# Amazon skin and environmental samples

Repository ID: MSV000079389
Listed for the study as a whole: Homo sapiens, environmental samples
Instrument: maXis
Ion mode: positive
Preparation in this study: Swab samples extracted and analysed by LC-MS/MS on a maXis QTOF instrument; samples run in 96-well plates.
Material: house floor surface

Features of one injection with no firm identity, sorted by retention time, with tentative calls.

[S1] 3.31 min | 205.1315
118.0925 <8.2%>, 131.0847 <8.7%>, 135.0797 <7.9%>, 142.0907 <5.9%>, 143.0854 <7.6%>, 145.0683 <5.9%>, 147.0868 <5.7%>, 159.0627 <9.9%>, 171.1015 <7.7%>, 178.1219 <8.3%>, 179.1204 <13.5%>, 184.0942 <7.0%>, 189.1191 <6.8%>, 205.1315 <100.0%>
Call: Ion formula C10H18N2NaO+; adduct and structure open. Another ion of the same compound would help confirm this.

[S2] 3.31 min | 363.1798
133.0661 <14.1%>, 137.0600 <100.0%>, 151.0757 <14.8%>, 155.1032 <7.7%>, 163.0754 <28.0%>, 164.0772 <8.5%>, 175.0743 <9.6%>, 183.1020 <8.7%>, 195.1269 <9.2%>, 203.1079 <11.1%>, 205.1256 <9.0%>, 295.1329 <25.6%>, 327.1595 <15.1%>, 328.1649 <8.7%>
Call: Tentatively Secoisolariciresinol, COc1cc(CC(CO)C(CO)Cc2ccc(O)c(OC)c2)ccc1O or a related isomer (C20H26O6, [M+H]+). Confidence 0.52.
Candidates for C20H26O6 [M+H]+, with the chance of each: Secoisolariciresinol, COc1cc(CC(CO)C(CO)Cc2ccc(O)c(OC)c2)ccc1O: 20%; COc1cc(CC(CO)C(CO)Cc2ccc(O)c(CO)c2)ccc1O: 5%; Tetrahydrodehydrodiconiferyl alcohol, COc1cc(CC(CO)c2cc(CCCO)cc(OC)c2O)ccc1O: 4%; something else: 71%
Peak formulas, by exact mass: 327.1595 = C20H23O4+ (2 H2O lost); 295.1329 = C19H19O3+ (CH8O3 lost); 203.1079 = C13H15O2+ (C7H12O4 lost); 183.1020 = C10H15O3+ (C10H12O3 lost); 175.0743 = C11H11O2+ (C9H16O4 lost); 163.0754 = C10H11O2+; 151.0757 = C9H11O2+; 137.0600 = C8H9O2+

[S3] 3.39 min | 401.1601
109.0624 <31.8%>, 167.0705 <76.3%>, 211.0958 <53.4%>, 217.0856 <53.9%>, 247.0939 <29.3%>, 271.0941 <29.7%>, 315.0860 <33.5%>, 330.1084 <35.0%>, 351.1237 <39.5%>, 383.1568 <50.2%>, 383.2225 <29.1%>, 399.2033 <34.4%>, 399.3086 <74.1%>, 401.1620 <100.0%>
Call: Ion formula C22H25O7+; adduct and structure open. Some main peaks are unassigned, so the spectrum may be mixed.

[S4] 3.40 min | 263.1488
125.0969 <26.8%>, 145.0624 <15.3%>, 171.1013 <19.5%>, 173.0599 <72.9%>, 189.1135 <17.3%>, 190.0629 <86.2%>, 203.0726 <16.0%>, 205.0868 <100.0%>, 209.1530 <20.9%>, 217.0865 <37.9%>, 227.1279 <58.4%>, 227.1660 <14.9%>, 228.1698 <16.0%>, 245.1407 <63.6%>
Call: Ion formula probably C12H23O6+. A better scan would help confirm this. Some main peaks are unassigned, so the spectrum may be mixed.

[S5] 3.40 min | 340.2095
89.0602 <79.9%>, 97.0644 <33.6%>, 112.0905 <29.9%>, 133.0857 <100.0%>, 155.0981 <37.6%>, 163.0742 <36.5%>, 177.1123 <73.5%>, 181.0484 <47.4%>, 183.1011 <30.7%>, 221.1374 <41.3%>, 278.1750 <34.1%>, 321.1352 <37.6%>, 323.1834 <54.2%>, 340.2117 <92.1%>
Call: Precursor loses NH3 to 323.1834. Low-mass fragments fit 89.0602 C4H9O2+. Possible markers: 89.0602 (polyethylene glycol unit).

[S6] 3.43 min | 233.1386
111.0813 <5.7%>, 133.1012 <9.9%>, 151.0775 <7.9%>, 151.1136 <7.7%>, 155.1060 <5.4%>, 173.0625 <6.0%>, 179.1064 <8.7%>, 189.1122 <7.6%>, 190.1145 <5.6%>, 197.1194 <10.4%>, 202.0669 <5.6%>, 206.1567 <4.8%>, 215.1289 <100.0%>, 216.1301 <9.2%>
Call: Ion formula probably C11H21O5+. Confidence 0.79.
Peak formulas, by exact mass: 215.1289 = C11H19O4+ (H2O lost); 189.1122 = C9H17O4+ (C2H4O lost); 179.1064 = C11H15O2+ (3 H2O lost); 155.1060 = C9H15O2+ (C2H6O3 lost); 133.1012 = C10H13+ (CH8O5 lost); 111.0813 = C7H11O+ (C4H10O4 lost)

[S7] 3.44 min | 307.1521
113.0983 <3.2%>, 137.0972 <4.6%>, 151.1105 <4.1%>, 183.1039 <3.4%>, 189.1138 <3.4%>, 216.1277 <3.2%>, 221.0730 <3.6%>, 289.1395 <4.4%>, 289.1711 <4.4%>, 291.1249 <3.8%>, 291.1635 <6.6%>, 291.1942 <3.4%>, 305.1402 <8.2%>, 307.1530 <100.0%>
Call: Ion formula probably C15H24NaO5+.

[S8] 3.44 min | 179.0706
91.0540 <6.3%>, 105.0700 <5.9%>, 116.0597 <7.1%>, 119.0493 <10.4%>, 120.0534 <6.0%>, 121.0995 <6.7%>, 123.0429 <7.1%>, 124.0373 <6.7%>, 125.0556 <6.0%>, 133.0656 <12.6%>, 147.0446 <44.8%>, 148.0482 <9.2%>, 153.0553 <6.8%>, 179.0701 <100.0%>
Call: C10H11O3+; most likely C10H10O3 as [M+H]+. No structure assigned.

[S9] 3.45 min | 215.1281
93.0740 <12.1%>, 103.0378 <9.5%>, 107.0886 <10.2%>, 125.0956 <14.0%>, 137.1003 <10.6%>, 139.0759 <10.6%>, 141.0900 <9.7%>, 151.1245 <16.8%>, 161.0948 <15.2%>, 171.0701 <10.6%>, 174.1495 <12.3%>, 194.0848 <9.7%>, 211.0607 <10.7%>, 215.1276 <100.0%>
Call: Ion formula probably C11H19O4+. A better scan would help confirm this.

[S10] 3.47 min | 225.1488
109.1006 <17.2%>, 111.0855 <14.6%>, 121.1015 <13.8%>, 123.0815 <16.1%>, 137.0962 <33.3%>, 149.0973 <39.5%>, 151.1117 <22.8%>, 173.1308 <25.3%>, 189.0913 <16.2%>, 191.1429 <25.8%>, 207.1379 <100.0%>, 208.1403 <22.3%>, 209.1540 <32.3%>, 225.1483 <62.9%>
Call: C13H21O3+; most likely C13H20O3 as [M+H]+. No structure assigned.

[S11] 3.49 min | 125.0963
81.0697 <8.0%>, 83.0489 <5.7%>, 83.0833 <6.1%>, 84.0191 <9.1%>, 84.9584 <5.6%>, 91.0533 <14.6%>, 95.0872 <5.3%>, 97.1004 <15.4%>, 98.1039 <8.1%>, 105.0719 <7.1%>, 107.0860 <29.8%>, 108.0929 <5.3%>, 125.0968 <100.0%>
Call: C8H13O+; most likely C8H12O as [M+H]+. No structure assigned. Confidence 0.90.
Candidates for C8H12O [M+H]+, with the chance of each: 2E,7-Octadienal, C=CCCCC=CC=O: 11%; 6-methylhepta-4,6-dien-3-one, C=C(C)C=CC(=O)CC: 5%; octa-3,6-dien-2-one, CC=CCC=CC(C)=O: 4%; 5-methylidenehept-6-en-2-one, C=CC(=C)CCC(C)=O: 4%; something else: 76%
Peak formulas, by exact mass: 125.0968 = C8H13O+ precursor; 107.0860 = C8H11+ (H2O lost); 97.1004 = C7H13+ (CO lost); 91.0533 = C7H7+ (CH6O lost); 83.0489 = C5H7O+ (C3H6 lost); 81.0697 = C6H9+ (C2H4O lost)

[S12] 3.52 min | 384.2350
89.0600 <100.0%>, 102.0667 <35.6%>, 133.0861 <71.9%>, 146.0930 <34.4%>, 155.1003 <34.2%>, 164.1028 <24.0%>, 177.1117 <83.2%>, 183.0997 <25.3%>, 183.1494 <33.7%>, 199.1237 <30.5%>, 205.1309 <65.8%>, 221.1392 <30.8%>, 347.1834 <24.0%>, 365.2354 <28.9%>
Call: Ion formula probably C18H35NNaO6+. Another ion of the same compound would help confirm this. Confidence 0.68.
Peak formulas, by exact mass: 221.1392 = C10H21O5+ (C8H14NNaO lost); 183.0997 = C8H16NaO3+; 177.1117 = C8H17O4+; 146.0930 = C8H13NNa+; 133.0861 = C6H13O3+; 89.0600 = C4H9O2+

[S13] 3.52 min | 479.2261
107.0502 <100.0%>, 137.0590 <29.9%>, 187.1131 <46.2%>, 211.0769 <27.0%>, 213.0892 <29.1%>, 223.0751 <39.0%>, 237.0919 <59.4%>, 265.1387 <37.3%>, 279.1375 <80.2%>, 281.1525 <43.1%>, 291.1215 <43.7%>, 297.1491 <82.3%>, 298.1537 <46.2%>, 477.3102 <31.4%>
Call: Ion formula probably C25H35O9+. A better scan would help confirm this.

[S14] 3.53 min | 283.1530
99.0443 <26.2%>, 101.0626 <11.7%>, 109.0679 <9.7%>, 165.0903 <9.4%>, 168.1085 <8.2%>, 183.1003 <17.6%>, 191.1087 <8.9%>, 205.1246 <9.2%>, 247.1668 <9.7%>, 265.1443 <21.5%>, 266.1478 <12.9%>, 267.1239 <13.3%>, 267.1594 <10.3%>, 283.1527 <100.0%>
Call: Ion formula C15H23O5+; adduct and structure open. A better scan would help confirm this.

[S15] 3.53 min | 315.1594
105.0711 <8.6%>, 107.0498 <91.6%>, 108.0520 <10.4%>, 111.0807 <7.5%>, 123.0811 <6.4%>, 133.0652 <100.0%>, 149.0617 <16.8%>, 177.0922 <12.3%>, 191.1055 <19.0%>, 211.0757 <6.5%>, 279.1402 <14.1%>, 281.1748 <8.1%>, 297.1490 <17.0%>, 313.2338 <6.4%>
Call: Tentatively Platyphyllonol, O=C(CCc1ccc(O)cc1)CC(O)CCc1ccc(O)cc1 or a related isomer (C19H22O4, [M+H]+). Confidence 0.65.
Candidates for C19H22O4 [M+H]+, with the chance of each: Platyphyllonol, O=C(CCc1ccc(O)cc1)CC(O)CCc1ccc(O)cc1: 34%; something else: 66%
Peak formulas, by exact mass: 297.1490 = C19H21O3+ (H2O lost); 211.0757 = C14H11O2+ (C5H12O2 lost); 191.1055 = C12H15O2+ (C7H8O2 lost); 177.0922 = C11H13O2+ (C8H10O2 lost); 133.0652 = C9H9O+ (C10H14O3 lost); 123.0811 = C8H11O+ (C11H12O3 lost); 111.0807 = C7H11O+; 107.0498 = C7H7O+

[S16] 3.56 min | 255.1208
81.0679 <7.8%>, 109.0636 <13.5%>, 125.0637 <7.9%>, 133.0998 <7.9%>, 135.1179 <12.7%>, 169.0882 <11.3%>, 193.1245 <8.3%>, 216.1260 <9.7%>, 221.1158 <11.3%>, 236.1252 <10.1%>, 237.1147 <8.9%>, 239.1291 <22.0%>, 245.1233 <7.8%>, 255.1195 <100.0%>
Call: Ion formula probably C11H20NaO5+. Another ion of the same compound would help confirm this.

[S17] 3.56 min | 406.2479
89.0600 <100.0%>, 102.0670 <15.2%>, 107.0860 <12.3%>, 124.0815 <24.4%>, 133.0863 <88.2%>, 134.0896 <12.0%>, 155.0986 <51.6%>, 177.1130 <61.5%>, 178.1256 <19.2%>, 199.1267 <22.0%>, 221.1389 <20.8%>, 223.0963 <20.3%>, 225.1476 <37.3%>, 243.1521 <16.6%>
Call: Low-mass fragments fit 133.0863 C6H13O3+, 107.0860 C8H11+, 89.0600 C4H9O2+. Possible markers: 133.0863 (polyethylene glycol unit), 89.0600 (polyethylene glycol unit).

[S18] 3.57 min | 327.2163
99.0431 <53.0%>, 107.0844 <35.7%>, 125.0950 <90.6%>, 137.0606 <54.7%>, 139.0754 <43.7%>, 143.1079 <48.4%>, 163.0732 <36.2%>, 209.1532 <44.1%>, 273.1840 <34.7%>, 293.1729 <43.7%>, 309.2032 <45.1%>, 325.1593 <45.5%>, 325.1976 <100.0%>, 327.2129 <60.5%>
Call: Precursor loses 3 H2O to 273.1840. Low-mass fragments fit 137.0606 C8H9O2+.

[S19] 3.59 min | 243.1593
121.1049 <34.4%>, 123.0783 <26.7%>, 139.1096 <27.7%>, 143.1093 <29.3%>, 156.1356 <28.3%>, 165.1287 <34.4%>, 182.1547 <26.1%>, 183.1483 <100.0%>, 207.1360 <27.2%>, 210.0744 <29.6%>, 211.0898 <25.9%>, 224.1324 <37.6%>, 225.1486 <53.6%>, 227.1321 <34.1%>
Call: Ion formula probably C13H23O4+. Some main peaks are unassigned, so the spectrum may be mixed.

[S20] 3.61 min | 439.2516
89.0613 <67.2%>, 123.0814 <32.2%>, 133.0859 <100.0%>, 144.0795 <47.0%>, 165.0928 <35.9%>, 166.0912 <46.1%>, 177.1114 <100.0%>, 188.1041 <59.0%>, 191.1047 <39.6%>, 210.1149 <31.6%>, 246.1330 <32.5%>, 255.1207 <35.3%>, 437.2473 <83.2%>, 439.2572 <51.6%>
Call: Low-mass fragments fit 123.0814 C8H11O+.

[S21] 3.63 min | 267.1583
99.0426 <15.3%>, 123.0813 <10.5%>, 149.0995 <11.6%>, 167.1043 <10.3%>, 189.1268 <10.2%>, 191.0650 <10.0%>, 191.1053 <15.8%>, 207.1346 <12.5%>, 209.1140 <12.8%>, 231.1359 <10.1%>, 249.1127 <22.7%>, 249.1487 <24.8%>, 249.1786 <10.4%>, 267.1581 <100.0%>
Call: Ion formula probably C15H23O4+.

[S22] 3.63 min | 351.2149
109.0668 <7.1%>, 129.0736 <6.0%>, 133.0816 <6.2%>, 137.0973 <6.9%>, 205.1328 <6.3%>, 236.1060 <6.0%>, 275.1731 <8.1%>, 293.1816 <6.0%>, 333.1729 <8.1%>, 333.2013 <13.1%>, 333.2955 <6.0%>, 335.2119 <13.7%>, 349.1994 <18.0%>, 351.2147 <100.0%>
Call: Ion formula probably C20H31O5+. A better scan would help confirm this.

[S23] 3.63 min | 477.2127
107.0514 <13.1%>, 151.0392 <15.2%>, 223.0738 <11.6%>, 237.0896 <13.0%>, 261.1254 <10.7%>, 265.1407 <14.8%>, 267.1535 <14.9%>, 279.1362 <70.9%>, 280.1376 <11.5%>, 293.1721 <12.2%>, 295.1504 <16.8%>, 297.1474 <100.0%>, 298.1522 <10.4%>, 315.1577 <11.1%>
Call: Ion formula probably C25H33O9+. A better scan would help confirm this. Confidence 0.86.
Peak formulas, by exact mass: 315.1577 = C19H23O4+ (C6H10O5 lost); 297.1474 = C19H21O3+ (C6H12O6 lost); 279.1362 = C19H19O2+ (C6H14O7 lost); 237.0896 = C16H13O2+; 151.0392 = C8H7O3+

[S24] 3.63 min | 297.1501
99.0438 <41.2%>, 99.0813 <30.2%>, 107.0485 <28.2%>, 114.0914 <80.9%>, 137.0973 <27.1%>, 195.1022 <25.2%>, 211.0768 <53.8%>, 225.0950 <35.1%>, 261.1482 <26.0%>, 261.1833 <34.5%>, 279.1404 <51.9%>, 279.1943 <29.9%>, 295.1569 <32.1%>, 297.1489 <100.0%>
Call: Ion formula C19H21O3+; adduct and structure open. A better scan would help confirm this.

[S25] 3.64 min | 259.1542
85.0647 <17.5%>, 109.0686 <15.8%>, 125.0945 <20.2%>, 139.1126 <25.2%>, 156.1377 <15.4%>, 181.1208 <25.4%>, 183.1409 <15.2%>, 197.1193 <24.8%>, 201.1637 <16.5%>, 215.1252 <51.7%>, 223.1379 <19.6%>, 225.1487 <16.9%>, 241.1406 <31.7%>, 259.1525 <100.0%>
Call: Ion formula probably C13H23O5+. Another ion of the same compound would help confirm this. Some main peaks are unassigned, so the spectrum may be mixed.

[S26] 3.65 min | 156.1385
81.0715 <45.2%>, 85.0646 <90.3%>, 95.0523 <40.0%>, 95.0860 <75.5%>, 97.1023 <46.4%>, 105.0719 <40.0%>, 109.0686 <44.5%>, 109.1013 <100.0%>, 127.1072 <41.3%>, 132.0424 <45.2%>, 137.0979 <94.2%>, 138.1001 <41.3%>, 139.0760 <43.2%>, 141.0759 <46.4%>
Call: Ion formula C9H18NO+; adduct and structure open. Some main peaks are unassigned, so the spectrum may be mixed.

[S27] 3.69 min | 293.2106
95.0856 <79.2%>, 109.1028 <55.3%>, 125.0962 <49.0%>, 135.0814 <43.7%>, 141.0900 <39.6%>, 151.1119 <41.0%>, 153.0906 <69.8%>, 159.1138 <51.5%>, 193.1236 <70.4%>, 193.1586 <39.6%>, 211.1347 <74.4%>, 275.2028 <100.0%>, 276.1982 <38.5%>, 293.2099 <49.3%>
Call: Ion formula probably C18H29O3+.

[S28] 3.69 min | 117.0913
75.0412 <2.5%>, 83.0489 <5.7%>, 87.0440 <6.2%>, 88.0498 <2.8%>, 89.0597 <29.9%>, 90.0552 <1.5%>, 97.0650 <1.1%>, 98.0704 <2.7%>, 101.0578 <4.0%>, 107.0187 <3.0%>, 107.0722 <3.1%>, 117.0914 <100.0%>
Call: C6H13O2+; most likely C6H12O2 as [M+H]+. No structure assigned. A better scan would help confirm this. Confidence 0.93.
Candidates for C6H12O2 [M+H]+, with the chance of each: hexanoate, CCCCCC(=O)O: 25%; 2-Methylvaleric Acid, CCCC(C)C(=O)O: 9%; CCC(C)CC(=O)O: 6%; 2-ethylbutyric acid, CCC(CC)C(=O)O: 5%; 4-Methylvaleric acid, CC(C)CCC(=O)O: 5%; something else: 50%
Peak formulas, by exact mass: 117.0914 = C6H13O2+ precursor; 89.0597 = C4H9O2+ (C2H4 lost); 87.0440 = C4H7O2+ (C2H6 lost); 83.0489 = C5H7O+ (CH6O lost)

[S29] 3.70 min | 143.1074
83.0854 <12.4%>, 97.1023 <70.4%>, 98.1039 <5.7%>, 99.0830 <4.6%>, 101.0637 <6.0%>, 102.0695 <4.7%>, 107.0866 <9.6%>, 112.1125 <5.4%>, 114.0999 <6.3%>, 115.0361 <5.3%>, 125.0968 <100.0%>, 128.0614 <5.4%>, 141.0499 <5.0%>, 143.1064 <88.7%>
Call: Tentatively gamma-Octanolactone, CCCCC1CCC(=O)O1 or a related isomer (C8H14O2, [M+H]+). A better scan would help confirm this. Confidence 0.57.
Candidates for C8H14O2 [M+H]+, with the chance of each: CCCC1CCCC(=O)O1: 26%; gamma-Octanolactone, CCCCC1CCC(=O)O1: 12%; 6,7-dimethyloxepan-2-one, CC1CCCC(=O)OC1C: 5%; something else: 57%
Peak formulas, by exact mass: 143.1064 = C8H15O2+ precursor; 125.0968 = C8H13O+ (H2O lost); 97.1023 = C7H13+ (CH2O2 lost); 83.0854 = C6H11+ (C2H4O2 lost)
